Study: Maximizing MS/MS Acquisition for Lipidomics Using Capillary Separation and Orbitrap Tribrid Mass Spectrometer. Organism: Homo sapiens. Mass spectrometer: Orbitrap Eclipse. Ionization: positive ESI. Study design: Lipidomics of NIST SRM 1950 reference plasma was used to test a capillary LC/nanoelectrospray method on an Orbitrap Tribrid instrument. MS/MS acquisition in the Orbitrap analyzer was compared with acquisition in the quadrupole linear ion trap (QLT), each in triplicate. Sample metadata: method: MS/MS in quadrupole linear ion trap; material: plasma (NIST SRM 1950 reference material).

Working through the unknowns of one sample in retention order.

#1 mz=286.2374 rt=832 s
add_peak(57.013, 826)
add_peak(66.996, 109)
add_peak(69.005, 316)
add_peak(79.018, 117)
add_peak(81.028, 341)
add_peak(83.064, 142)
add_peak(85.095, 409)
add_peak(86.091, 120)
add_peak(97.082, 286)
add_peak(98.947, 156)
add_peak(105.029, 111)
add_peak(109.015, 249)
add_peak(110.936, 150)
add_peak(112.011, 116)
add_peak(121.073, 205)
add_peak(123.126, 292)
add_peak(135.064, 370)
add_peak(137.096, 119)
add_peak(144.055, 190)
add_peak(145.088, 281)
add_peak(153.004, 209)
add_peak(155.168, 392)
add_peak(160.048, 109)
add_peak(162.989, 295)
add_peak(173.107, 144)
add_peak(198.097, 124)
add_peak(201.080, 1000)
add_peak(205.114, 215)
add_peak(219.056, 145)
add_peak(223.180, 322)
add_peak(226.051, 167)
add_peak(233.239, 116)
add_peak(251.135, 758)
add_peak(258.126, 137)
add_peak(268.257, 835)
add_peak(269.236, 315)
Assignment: No confident formula. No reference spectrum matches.

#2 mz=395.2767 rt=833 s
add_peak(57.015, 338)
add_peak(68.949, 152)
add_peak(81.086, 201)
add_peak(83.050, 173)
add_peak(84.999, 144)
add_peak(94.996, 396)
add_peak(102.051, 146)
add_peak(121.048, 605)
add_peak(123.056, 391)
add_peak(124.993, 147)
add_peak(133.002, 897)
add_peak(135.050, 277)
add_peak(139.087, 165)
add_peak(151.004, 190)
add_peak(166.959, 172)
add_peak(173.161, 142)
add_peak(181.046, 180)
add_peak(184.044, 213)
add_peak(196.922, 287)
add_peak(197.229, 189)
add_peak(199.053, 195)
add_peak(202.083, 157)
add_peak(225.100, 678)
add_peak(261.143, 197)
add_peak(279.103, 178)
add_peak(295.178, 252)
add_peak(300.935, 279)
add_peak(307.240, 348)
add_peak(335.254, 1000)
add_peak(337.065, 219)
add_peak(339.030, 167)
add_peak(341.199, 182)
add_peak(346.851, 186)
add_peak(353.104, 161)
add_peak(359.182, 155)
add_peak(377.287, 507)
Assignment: Losses from the precursor: C2H4O2 to 335.254. No confident formula. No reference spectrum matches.

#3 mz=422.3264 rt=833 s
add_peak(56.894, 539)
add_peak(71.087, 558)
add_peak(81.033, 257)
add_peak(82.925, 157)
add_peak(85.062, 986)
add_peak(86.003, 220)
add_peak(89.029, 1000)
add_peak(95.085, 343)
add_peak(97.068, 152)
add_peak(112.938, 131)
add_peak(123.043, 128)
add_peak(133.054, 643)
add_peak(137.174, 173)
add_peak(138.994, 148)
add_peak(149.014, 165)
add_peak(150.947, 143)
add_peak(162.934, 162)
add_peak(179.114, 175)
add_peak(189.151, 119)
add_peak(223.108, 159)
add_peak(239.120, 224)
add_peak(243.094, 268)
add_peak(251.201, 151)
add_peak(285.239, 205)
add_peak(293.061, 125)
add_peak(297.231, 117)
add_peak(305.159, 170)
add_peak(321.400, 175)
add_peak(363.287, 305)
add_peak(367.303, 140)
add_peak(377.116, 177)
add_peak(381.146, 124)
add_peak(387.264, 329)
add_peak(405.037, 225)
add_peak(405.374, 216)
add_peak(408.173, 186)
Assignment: Best ion formula, uncertain: C25H44NO4+. Some main peaks are unassigned, so the spectrum may be mixed.

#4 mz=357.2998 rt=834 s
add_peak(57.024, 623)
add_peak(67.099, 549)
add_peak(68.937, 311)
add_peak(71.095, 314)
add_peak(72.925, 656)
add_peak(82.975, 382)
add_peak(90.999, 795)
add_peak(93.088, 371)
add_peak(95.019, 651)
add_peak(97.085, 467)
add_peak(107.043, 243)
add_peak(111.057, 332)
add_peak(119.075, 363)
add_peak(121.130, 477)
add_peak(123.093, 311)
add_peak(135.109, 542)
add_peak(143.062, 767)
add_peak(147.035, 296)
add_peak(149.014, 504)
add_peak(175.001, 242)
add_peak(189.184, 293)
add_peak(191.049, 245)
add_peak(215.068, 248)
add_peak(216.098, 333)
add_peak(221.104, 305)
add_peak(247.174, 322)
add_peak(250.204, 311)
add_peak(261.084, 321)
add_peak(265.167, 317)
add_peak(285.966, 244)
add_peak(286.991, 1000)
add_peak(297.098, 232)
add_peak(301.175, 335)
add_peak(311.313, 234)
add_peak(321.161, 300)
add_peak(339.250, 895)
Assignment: Best ion formula, uncertain: C21H41O4+. Some main peaks are unassigned, so the spectrum may be mixed.

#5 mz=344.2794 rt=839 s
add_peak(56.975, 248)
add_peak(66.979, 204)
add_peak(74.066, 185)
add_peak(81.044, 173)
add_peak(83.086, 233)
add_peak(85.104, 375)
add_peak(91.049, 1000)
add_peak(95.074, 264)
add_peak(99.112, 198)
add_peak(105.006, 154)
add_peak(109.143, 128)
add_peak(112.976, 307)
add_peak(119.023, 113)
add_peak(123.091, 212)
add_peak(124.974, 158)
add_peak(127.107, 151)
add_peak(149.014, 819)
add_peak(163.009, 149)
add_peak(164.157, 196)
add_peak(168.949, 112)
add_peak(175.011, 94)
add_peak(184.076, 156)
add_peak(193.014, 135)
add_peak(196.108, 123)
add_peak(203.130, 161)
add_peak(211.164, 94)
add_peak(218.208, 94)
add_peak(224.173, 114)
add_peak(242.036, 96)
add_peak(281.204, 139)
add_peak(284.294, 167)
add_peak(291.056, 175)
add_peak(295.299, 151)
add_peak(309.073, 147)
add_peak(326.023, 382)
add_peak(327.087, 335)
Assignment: Best ion formula, uncertain: C19H38NO4+. Some main peaks are unassigned, so the spectrum may be mixed.

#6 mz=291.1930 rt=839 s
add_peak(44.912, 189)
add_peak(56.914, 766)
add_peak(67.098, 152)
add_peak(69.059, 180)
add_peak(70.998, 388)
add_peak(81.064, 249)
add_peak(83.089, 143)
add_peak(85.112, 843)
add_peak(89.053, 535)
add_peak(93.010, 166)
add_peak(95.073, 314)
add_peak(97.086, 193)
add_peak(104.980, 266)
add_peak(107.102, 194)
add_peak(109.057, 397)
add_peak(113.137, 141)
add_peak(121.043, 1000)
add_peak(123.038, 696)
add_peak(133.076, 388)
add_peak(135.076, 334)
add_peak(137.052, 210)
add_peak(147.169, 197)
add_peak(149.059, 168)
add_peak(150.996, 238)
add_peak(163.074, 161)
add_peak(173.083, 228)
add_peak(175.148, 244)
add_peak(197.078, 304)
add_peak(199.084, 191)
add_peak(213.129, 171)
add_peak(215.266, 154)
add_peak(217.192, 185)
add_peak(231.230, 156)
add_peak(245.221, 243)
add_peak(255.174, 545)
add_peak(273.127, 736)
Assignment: Best ion formula, uncertain: C16H28NaO3+. This ion alone may not settle the call. Some main peaks are unassigned, so the spectrum may be mixed.

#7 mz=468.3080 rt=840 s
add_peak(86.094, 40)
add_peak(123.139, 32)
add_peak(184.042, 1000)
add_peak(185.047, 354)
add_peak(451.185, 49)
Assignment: Composition C22H47NO7P+; not identified further. A better scan would help confirm this.

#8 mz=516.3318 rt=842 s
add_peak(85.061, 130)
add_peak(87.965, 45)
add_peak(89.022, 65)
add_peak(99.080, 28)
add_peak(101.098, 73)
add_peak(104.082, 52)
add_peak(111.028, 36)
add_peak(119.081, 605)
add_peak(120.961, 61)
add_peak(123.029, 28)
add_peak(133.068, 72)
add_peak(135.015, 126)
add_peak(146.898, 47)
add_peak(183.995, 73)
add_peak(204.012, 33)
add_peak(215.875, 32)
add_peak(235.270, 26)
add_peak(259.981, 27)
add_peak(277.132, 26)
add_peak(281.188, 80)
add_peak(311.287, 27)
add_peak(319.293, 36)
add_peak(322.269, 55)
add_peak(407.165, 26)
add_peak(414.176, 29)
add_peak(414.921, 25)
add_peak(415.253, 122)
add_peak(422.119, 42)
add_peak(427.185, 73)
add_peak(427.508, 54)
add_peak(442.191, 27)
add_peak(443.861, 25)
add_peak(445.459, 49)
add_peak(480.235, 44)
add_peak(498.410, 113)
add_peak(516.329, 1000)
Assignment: No confident formula. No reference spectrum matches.
